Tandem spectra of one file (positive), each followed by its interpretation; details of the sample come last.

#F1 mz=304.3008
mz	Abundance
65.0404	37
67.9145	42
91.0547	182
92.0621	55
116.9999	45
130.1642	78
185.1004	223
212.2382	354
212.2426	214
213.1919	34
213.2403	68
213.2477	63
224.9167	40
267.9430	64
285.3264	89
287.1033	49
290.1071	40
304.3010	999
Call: Tentatively Benzododecinium, CCCCCCCCCCCC[N+](C)(C)Cc1ccccc1 or a related isomer (C21H38N, [M]+). RT = 19.3 min Collision energy 15.

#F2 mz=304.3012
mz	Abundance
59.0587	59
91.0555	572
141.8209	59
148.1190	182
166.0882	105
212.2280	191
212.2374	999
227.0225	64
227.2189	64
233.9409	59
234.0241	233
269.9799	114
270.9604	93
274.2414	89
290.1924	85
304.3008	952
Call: Tentatively Benzododecinium, CCCCCCCCCCCC[N+](C)(C)Cc1ccccc1 or a related isomer (C21H38N, [M]+). RT = 19.4 min Collision energy 15.
Assigned peaks: 304.3008 C21H38N+ (precursor) | 212.2374 C14H30N+ | 91.0555 C7H7+
Ranked candidates for C21H38N [M]+: 64% Benzododecinium, CCCCCCCCCCCC[N+](C)(C)Cc1ccccc1 | 3% benzyl-butyl-methyl-nonylazanium, CCCCCCCCC[N+](C)(CCCC)Cc1ccccc1 | 33% none of these

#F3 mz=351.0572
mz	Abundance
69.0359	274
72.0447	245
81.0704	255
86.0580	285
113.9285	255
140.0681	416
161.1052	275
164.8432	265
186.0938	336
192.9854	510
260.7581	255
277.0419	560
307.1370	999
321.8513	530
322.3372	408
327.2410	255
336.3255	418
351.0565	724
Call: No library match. Formula: undetermined. RT = 19.8 min Collision energy 15.

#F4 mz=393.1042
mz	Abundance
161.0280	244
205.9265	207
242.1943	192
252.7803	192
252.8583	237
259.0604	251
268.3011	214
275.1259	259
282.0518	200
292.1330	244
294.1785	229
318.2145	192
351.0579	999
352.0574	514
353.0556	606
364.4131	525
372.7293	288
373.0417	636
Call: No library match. Formula: undetermined. Neutral losses: C3H6 to 351.0579. RT = 19.9 min Collision energy 15.

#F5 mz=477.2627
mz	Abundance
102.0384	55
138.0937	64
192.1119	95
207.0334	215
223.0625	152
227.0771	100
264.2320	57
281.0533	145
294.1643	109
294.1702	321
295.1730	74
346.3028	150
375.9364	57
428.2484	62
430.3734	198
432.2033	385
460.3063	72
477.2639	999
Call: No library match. Formula: undetermined. Neutral losses: C2H7N to 432.2033. RT = 20.3 min Collision energy 15.

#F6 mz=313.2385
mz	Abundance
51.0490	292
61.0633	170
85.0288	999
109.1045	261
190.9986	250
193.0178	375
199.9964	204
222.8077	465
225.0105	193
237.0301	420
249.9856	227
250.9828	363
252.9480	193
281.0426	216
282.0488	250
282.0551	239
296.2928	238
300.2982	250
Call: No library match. Formula: undetermined. RT = 20.8 min Collision energy 15.

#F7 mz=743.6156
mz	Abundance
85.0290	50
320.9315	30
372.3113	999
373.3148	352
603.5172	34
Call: Best ion formula, uncertain: C42H83N2O8+. RT = 20.8 min Collision energy 15.
Assigned peaks: 372.3113 C21H42NO4+ | 85.0290 C4H5O2+

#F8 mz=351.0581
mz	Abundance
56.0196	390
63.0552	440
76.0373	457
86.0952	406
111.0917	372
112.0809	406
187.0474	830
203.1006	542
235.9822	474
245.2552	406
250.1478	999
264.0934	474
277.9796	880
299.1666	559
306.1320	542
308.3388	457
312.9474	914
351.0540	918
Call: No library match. Formula: undetermined. RT = 21.0 min Collision energy 15.

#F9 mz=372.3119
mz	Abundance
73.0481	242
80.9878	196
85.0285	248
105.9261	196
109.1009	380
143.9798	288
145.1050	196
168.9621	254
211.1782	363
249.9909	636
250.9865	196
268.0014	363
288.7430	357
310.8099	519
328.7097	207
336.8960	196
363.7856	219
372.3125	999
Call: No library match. Formula: undetermined. RT = 21.4 min Collision energy 15.

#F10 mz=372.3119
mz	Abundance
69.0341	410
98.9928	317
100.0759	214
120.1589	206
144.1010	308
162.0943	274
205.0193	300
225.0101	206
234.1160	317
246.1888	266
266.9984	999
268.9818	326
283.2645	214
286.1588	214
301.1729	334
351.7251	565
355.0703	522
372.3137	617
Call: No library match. Formula: undetermined. RT = 21.4 min Collision energy 15.

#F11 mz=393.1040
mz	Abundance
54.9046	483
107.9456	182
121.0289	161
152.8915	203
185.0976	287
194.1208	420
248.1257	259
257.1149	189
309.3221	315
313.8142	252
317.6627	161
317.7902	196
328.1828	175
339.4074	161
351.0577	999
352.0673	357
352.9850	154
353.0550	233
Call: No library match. Formula: undetermined. Neutral losses: C3H6 to 351.0577. RT = 21.5 min Collision energy 15.

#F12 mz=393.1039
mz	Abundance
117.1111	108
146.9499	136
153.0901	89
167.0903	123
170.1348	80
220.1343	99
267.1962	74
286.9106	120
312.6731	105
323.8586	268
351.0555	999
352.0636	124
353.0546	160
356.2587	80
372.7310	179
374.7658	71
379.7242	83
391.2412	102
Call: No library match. Formula: undetermined. Neutral losses: C3H6 to 351.0555. RT = 21.7 min Collision energy 15.

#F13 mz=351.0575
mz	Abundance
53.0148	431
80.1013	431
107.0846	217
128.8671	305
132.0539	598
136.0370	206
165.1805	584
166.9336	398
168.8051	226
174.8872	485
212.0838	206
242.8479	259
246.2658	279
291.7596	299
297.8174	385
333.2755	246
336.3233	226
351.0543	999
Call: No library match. Formula: undetermined. RT = 22.1 min Collision energy 15.

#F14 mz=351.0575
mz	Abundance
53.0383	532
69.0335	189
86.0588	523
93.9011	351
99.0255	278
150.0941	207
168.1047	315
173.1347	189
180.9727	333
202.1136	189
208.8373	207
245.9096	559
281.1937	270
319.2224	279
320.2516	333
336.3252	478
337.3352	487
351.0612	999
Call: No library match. Formula: undetermined. RT = 22.1 min Collision energy 15.

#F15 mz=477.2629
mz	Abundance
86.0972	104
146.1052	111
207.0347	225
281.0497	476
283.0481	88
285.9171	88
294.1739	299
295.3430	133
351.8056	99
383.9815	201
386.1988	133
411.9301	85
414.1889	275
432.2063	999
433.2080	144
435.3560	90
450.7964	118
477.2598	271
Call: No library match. Formula: undetermined. Neutral losses: C2H7N to 432.2063, C3H9NO2 to 386.1988. RT = 22.2 min Collision energy 15.

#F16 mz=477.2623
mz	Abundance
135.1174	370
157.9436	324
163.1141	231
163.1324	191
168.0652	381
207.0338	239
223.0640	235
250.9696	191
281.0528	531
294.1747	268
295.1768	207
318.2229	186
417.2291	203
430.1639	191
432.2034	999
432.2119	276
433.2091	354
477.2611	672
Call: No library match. Formula: undetermined. Neutral losses: C2H7N to 432.2034. RT = 22.4 min Collision energy 15.

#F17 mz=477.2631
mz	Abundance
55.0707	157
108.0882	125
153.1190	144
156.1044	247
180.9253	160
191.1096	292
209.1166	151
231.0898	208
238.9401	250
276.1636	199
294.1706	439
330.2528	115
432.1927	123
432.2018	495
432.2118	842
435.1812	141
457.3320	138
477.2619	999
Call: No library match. Formula: undetermined. Neutral losses: C2H7N to 432.2018. RT = 22.7 min Collision energy 15.

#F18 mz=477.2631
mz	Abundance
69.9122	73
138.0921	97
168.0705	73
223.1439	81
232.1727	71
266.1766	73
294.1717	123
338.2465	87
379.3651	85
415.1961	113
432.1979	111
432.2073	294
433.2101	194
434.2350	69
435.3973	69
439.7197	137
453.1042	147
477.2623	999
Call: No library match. Formula: undetermined. Neutral losses: C2H7N to 432.2073. RT = 22.7 min Collision energy 15.

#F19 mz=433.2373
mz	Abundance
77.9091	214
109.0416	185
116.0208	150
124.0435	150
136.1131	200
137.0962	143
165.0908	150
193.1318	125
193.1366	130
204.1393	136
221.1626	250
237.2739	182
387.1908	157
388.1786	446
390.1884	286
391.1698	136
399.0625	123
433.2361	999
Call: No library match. Formula: undetermined. Neutral losses: C2H7N to 388.1786. RT = 22.7 min Collision energy 15.

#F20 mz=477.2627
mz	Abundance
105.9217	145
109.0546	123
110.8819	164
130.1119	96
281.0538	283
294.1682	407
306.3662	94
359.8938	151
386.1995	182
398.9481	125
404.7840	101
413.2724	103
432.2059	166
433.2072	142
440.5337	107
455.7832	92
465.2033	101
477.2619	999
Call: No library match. Formula: undetermined. Neutral losses: C2H7N to 432.2059, C3H9NO2 to 386.1995. RT = 22.9 min Collision energy 15.

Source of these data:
Acquired on: Waters SYNAPT G2-S
